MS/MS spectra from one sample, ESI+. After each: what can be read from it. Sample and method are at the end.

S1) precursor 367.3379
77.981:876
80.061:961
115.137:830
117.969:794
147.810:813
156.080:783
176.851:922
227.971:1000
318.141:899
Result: Ion formula probably C27H43+. This scan alone may not settle the call. Some main peaks are unassigned, so the spectrum may be mixed. tR 4.9 min. Collision energy 35.

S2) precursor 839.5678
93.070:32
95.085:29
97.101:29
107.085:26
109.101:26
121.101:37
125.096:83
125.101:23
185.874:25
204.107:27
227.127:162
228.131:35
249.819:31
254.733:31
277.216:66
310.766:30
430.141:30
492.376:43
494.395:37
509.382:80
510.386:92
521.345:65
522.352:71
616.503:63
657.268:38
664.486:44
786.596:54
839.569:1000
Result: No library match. No confident formula. Small ions: 125.096 C8H13O+, 121.101 C9H13+, 109.101 C8H13+, 107.085 C8H11+, 97.101 C7H13+, 95.085 C7H11+, 93.070 C7H9+. The spectrum may be mixed. tR 4.8 min. Collision energy 35.

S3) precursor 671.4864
89.060:17
95.085:23 = C7H11+
97.011:19
139.036:18
140.967:18
211.058:28 = C8H12NaO5+
287.162:19 = C16H24NaO3+
307.151:20 = C15H24NaO5+
315.197:22
322.176:17
333.204:49 = C18H30NaO4+
361.201:18 = C21H29O5+
389.231:28 = C23H33O5+
418.270:108
420.284:22
431.278:34
433.291:21 = C24H42NaO5+
501.357:24 = C31H49O5+
502.365:110
524.220:18
531.367:263
544.412:47 = C34H56O5+•
583.398:73 = C34H56NaO6+ (loss of C5H12O)
585.414:70
625.445:135 = C37H62NaO6+ (loss of C2H6O)
653.477:457 = C39H66NaO6+ (loss of H2O)
654.482:20
671.487:1000 = C39H68NaO7+ (precursor)
Result: Ion formula probably C39H68NaO7+. tR 4.8 min. Collision energy 35.

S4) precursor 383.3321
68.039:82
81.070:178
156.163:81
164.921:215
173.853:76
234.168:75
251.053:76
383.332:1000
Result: Ion formula C27H43O+; adduct and structure open. This scan alone may not settle the call. tR 4.8 min. Collision energy 35.

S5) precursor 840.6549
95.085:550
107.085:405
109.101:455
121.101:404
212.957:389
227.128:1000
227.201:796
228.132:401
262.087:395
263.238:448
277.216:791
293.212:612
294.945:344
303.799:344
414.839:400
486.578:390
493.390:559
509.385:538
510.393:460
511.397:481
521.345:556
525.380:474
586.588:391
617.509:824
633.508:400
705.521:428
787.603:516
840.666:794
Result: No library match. No confident formula. Small ions: 121.101 C9H13+, 109.101 C8H13+, 107.085 C8H11+, 95.085 C7H11+. tR 4.8 min. Collision energy 35.

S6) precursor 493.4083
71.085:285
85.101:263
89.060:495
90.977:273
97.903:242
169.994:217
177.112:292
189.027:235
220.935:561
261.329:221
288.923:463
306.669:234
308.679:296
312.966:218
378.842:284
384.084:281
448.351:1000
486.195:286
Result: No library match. No confident formula. Neutral losses: C2H7N to 448.351. Small ions: 89.060 C4H9O2+, 85.101 C6H13+, 71.085 C5H11+. tR 4.9 min. Collision energy 35.

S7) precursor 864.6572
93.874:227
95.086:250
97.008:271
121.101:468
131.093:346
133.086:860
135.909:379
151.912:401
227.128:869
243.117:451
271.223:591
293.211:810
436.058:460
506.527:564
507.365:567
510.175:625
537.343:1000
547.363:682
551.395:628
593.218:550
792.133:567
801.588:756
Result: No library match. No confident formula. Small ions: 133.086 C6H13O3+, 121.101 C9H13+, 95.086 C7H11+. tR 4.8 min. Collision energy 35.

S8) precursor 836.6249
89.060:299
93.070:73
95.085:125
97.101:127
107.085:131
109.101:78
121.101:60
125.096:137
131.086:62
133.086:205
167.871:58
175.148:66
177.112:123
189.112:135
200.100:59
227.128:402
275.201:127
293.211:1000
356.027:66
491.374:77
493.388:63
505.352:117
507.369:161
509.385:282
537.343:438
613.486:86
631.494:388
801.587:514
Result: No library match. No confident formula. Neutral losses: H2O + NH3 to 801.587. Small ions: 133.086 C6H13O3+, 131.086 C10H11+, 125.096 C8H13O+, 121.101 C9H13+, 109.101 C8H13+, 107.085 C8H11+, 97.101 C7H13+, 95.085 C7H11+, 93.070 C7H9+, 89.060 C4H9O2+. The spectrum may be mixed. tR 4.8 min. Collision energy 35.

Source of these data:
Source: Homo sapiens
MS platform: Obitrap ID-X Tribrid
This injection: method: reversed-phase C18, positive ESI, lipidomics; material: tibial bone; decomposition stage: Fresh; clinical group: deceased body donor; time: 2-10 days (fresh, pre-placement)
Study: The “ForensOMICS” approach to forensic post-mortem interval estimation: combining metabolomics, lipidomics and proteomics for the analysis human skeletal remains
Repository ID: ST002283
